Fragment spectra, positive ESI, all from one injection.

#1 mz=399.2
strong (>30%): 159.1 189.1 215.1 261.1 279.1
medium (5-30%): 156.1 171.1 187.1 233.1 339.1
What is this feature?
Tentative composition C19H27O9+. Estimated probability 0.54. Eluted at 2.8 min.

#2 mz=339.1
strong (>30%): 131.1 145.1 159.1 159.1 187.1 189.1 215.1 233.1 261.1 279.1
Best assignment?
Likely formula C17H22O7 ([M+H]+, ion C17H23O7+). Estimated probability 0.78. Eluted at 2.8 min.

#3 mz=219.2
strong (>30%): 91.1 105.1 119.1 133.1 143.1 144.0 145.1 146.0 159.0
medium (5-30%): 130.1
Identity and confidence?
Tentative composition C15H23O+. Eluted at 3.5 min.

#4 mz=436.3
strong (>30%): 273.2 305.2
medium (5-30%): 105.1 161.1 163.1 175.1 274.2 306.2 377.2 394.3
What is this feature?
Tentative composition C24H38NO6+. Another ion of the same compound would help confirm this. Estimated probability 0.55. Eluted at 3.6 min.

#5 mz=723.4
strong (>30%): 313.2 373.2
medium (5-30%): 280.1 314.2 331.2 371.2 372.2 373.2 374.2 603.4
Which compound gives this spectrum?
[2M+Na]+ of C20H30O5; probably CCC=CCC1C(=O)C=CC1(CCCCCCCC(=O)O)OC(C)=O or a near isomer. Another ion of the same compound would help confirm this. Estimated probability 0.71. Eluted at 3.7 min.

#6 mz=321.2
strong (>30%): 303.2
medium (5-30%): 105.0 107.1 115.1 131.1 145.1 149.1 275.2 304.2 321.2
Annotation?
Tentative composition C19H29O4+. Estimated probability 0.84. Eluted at 3.7 min.

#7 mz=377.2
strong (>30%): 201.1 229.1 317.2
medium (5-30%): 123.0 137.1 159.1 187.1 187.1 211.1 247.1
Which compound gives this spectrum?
Likely formula C21H28O6 ([M+H]+, ion C21H29O6+). Class: Prenol lipids. Estimated probability 0.81. Eluted at 3.9 min.
Structure candidates for C21H28O6 [M+H]+, most likely first: CC(=O)OC1CCC(C)C2(C)C(OC(=O)C(C)C)c3c(C)coc3C(=O)C12, p=20%; CC(=O)OC1CCC2C(=O)c3occ(C)c3C(OC(=O)C(C)C)C2(C)C1C, p=8%; CC(=O)OC1CC2OC23Cc2occ(C)c2C(OC(=O)C(C)C)C3(C)C1C, p=5%; CC(=O)OC1c2c(C)coc2C(=O)C2C(OC(=O)C(C)C)CCC(C)C12C, p=5%; other, p=62%

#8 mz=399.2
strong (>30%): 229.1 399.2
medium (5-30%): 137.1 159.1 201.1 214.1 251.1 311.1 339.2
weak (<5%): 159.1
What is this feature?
Tentative composition C21H28NaO6+. Estimated probability 0.59. Eluted at 3.9 min.
Structure candidates for C21H28O6 [M+Na]+, most likely first: CC(=O)OC1c2c(C)coc2C(=O)C2C(OC(=O)C(C)C)CCC(C)C12C, p=20%; CC(=O)OC1CCC(C)C2(C)C(OC(=O)C(C)C)c3c(C)coc3C(=O)C12, p=12%; CC(=O)OC1CCC2C(=O)c3occ(C)c3C(OC(=O)C(C)C)C2(C)C1C, p=6%; other, p=62%

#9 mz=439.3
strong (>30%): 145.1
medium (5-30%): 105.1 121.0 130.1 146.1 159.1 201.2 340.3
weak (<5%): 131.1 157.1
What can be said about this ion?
Ion formula C27H35O5+; adduct and structure open. Class: Prenol lipids. Estimated probability 0.97. Eluted at 4.1 min.
Structure candidates for C27H36O6 [M+H-H2O]+, most likely first: CC=C(C)C(=O)OC1C=C(C)CC(OC(=O)c2ccc(O)cc2)C2C1(C)CCC2(O)C(C)C, p=30%; CC=C(C)C(=O)OC1CC(O)(C(C)C)C2C(OC(=O)c3ccc(O)cc3)CC(C)=CCC12C, p=7%; CC(C)=CC(=O)OC1C=C(C)CC(OC(=O)c2ccc(O)cc2)C2C1(C)CCC2(O)C(C)C, p=6%; other, p=57%

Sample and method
MS platform: Maxis II HD Bruker q-TOF
Run type: standard
Title: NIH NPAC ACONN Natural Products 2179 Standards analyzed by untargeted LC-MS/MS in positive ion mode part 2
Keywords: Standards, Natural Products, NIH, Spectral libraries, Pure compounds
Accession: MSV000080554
